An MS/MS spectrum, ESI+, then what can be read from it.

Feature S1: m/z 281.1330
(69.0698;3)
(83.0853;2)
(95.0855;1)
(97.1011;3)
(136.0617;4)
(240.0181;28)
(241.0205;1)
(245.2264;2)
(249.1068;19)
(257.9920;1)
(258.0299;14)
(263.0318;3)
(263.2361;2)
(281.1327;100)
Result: Composition C9H18N6NaO3+; not identified further. This ion alone may not settle the call. Observed at 1.0 min.

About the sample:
Organism or sample type: Alternaria
MS platform: Q Exactive
Study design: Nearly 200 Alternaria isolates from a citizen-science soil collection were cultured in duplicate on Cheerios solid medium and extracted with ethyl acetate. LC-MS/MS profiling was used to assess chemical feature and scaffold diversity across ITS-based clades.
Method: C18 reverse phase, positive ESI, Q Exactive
Time: 3 weeks
Extract: ethyl acetate
Material: fungal culture extract
Study: Chemical and Genetic Fungal Diversity
Repository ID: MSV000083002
